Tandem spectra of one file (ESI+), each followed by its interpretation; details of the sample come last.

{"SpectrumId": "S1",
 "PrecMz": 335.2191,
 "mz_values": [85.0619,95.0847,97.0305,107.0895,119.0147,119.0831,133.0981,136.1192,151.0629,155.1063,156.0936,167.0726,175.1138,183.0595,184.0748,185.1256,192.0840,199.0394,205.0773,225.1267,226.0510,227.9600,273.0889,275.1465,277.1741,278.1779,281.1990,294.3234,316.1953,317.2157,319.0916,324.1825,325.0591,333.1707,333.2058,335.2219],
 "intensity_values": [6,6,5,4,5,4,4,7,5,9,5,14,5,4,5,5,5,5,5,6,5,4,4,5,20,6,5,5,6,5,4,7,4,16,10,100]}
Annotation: Low-mass fragments fit 155.1063 C9H15O2+, 95.0847 C7H11+. It comes off at 223 s.

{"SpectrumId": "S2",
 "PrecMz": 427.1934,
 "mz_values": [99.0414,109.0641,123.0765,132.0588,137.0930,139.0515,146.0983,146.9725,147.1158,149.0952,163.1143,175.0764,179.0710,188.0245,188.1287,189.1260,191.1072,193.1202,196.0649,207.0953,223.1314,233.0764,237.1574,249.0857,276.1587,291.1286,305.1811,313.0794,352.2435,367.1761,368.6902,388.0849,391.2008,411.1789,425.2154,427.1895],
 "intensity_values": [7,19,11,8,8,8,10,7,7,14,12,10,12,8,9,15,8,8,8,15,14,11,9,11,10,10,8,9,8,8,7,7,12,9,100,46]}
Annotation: Ion formula C19H32NaO9+; adduct and structure open. This ion alone may not settle the call. Much of the strong signal is not assigned to this ion. It comes off at 224 s.

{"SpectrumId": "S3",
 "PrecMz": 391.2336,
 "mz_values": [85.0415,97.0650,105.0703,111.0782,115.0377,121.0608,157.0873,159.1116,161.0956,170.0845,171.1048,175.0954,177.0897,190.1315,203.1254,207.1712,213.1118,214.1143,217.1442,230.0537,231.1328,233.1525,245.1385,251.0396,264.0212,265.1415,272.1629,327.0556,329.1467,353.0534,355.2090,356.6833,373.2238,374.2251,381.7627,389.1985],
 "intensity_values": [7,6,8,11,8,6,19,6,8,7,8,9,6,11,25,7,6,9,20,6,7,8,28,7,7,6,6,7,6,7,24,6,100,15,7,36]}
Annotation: Ion formula probably C19H35O8+. This scan alone may not settle the call. It comes off at 226 s.

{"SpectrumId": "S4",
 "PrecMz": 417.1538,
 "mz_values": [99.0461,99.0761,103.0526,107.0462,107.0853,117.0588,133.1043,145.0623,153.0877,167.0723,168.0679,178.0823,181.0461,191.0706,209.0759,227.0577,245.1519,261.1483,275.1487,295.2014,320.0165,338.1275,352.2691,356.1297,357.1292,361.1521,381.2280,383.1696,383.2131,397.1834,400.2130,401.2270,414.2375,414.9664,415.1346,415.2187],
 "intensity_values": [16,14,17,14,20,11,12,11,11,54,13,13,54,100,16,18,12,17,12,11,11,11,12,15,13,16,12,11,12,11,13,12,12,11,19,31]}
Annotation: Ion formula probably C22H25O8+. This scan alone may not settle the call. Much of the strong signal is not assigned to this ion. It comes off at 227 s.

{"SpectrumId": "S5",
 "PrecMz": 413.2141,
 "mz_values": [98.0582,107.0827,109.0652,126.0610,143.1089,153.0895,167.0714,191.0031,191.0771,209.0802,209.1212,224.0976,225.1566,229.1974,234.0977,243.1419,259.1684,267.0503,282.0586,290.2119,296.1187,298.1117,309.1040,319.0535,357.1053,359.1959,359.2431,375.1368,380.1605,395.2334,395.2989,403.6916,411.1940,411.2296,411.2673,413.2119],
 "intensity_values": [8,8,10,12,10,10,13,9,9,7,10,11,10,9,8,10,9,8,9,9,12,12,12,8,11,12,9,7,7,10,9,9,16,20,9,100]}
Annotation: Ion formula C19H34NaO8+; adduct and structure open. This ion alone may not settle the call. Much of the strong signal is not assigned to this ion. It comes off at 227 s.

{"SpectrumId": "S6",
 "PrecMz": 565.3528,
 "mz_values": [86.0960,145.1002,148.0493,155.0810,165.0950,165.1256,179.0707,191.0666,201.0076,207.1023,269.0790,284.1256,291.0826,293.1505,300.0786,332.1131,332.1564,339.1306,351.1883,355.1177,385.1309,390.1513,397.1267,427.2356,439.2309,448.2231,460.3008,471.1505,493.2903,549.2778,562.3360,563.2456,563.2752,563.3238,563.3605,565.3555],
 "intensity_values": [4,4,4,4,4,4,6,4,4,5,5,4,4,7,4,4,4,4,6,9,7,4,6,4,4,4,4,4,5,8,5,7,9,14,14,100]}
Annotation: Low-mass fragments fit 145.1002 C11H13+, 86.0960 C5H12N+. Often a marker: 86.0960 (leucine or isoleucine immonium); isomers are possible. It comes off at 228 s.

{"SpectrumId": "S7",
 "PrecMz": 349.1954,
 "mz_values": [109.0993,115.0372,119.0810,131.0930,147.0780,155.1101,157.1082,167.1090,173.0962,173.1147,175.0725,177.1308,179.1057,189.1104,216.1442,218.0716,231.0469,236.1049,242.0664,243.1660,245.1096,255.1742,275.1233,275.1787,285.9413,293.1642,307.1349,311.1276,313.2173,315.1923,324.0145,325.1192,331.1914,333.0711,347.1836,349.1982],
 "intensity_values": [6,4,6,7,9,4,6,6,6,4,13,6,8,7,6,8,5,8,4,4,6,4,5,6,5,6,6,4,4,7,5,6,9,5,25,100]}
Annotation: Losses from the precursor: HCl to 313.2173. Low-mass fragments fit 157.1082 C6H13N4O+, 119.0810 C4H11N2O2+. It comes off at 229 s.

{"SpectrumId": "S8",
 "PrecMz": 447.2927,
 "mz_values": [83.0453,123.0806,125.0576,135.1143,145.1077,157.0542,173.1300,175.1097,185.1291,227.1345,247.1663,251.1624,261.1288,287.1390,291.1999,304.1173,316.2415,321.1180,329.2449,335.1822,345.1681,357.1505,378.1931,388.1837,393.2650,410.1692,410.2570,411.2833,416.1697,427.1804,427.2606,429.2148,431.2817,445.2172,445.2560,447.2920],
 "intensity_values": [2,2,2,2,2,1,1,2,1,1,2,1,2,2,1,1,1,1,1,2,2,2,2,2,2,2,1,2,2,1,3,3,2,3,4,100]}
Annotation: Ion formula probably C21H44NaO8+. This ion alone may not settle the call. It comes off at 230 s.
